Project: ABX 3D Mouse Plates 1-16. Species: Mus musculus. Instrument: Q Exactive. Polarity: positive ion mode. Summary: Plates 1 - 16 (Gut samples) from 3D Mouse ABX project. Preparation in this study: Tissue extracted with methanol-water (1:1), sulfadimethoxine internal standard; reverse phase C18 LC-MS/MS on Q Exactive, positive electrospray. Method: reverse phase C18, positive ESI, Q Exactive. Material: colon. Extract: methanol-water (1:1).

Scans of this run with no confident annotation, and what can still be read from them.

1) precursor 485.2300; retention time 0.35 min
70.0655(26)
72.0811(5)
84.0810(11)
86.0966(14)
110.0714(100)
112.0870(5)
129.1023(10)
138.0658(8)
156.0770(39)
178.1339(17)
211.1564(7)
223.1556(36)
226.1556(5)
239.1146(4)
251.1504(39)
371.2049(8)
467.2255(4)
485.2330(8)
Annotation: Fragments with one fitting formula: 156.0770 C6H10N3O2+, 138.0658 C6H8N3O+, 112.0870 C5H10N3+, 110.0714 C5H8N3+, 86.0966 C5H12N+, 84.0810 C5H10N+, 72.0811 C4H10N+, 70.0655 C4H8N+. Commonly read as 110.0714 (histidine immonium), 70.0655 (proline immonium), though other structures fit.

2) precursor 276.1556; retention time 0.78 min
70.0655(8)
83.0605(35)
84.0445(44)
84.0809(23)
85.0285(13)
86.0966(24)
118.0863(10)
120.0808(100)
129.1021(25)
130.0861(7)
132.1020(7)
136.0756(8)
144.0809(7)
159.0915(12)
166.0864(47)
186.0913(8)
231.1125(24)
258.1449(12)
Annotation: Likely formula C11H21N3O5 ([M+H]+, ion C11H22N3O5+). Class: Carboxylic acids and derivatives. A better scan would help confirm this.
Peak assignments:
- 70.0655 C4H8N+
- 83.0605 C4H7N2+ (C7H15NO5 lost)
- 84.0445 C4H6NO+ (C7H16N2O4 lost)
- 84.0809 C5H10N+ (C6H12N2O5 lost)
- 85.0285 C4H5O2+ (C7H17N3O3 lost)
- 86.0966 C5H12N+ (C6H10N2O5 lost)
- 118.0863 C5H12NO2+ (C6H10N2O3 lost)
- 120.0808 C8H10N+ (C3H12N2O5 lost)
- 130.0861 C6H12NO2+ (C5H10N2O3 lost)
- 132.1020 C6H14NO2+ (C5H8N2O3 lost)
- 136.0756 C8H10NO+ (C3H12N2O4 lost)
- 144.0809 C10H10N+ (CH12N2O5 lost)
- 159.0915 C10H11N2+ (CH11NO5 lost)
- 166.0864 C9H12NO2+ (C2H10N2O3 lost)
- 258.1449 C11H20N3O4+ (H2O lost)

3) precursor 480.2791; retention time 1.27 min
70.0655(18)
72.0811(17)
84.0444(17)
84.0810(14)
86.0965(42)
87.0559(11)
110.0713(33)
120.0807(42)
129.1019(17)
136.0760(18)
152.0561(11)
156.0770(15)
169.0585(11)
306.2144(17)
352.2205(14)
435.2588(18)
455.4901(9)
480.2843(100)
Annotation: Neutral losses: CH3NO to 435.2588. Fragments with one fitting formula: 156.0770 C6H10N3O2+, 136.0760 C8H10NO+, 120.0807 C8H10N+, 110.0713 C5H8N3+, 87.0559 C3H7N2O+, 86.0965 C5H12N+, 84.0810 C5H10N+, 84.0444 C4H6NO+, 72.0811 C4H10N+, 70.0655 C4H8N+. Commonly read as 136.0760 (tyrosine immonium), 120.0807 (phenylalanine immonium), 110.0713 (histidine immonium), though other structures fit.

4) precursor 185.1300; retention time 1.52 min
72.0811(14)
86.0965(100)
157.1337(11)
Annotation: Fragments with one fitting formula: 157.1337 C8H17N2O+, 86.0965 C5H12N+, 72.0811 C4H10N+. Commonly read as 86.0965 (leucine or isoleucine immonium), though other structures fit.

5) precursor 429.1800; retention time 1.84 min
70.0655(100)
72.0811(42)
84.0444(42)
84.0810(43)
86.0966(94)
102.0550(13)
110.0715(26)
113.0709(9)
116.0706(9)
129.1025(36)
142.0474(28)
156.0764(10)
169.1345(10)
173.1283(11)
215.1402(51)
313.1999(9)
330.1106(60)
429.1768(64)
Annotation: Fragments with one fitting formula: 156.0764 C6H10N3O2+, 116.0706 C5H10NO2+, 113.0709 C5H9N2O+, 110.0715 C5H8N3+, 102.0550 C4H8NO2+, 86.0966 C5H12N+, 84.0810 C5H10N+, 84.0444 C4H6NO+, 72.0811 C4H10N+, 70.0655 C4H8N+. Commonly read as 110.0715 (histidine immonium), 86.0966 (leucine or isoleucine immonium), 84.0810 (lysine or pipecolate immonium), though other structures fit.

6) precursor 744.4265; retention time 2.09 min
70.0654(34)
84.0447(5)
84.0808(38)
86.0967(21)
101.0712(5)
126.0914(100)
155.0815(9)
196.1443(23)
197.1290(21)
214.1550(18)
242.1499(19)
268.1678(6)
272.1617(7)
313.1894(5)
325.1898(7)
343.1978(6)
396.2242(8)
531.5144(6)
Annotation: Fragments with one fitting formula: 155.0815 C7H11N2O2+, 126.0914 C7H12NO+, 86.0967 C5H12N+, 84.0808 C5H10N+, 84.0447 C4H6NO+, 70.0654 C4H8N+. Commonly read as 86.0967 (leucine or isoleucine immonium), 84.0808 (lysine or pipecolate immonium), 70.0654 (proline immonium), though other structures fit. Tentative formulas, best first: C34H63N3NaO13+ 0.28.

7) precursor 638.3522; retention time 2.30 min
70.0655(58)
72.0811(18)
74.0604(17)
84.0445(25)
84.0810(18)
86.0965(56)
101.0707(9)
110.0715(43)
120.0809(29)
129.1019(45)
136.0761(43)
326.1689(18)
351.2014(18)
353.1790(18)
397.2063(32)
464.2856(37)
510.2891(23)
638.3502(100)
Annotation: Fragments with one fitting formula: 136.0761 C8H10NO+, 120.0809 C8H10N+, 110.0715 C5H8N3+, 101.0707 C4H9N2O+, 86.0965 C5H12N+, 84.0810 C5H10N+, 84.0445 C4H6NO+, 74.0604 C3H8NO+, 72.0811 C4H10N+, 70.0655 C4H8N+. Commonly read as 136.0761 (tyrosine immonium), 120.0809 (phenylalanine immonium), 110.0715 (histidine immonium), though other structures fit.

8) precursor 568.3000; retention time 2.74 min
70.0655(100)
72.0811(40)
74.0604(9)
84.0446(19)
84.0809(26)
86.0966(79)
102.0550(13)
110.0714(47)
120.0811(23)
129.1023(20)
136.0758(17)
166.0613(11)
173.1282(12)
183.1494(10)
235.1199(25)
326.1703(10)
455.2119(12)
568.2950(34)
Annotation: Fragments with one fitting formula: 136.0758 C8H10NO+, 120.0811 C8H10N+, 110.0714 C5H8N3+, 102.0550 C4H8NO2+, 86.0966 C5H12N+, 84.0809 C5H10N+, 84.0446 C4H6NO+, 74.0604 C3H8NO+, 72.0811 C4H10N+, 70.0655 C4H8N+. Commonly read as 136.0758 (tyrosine immonium), 120.0811 (phenylalanine immonium), 110.0714 (histidine immonium), though other structures fit.
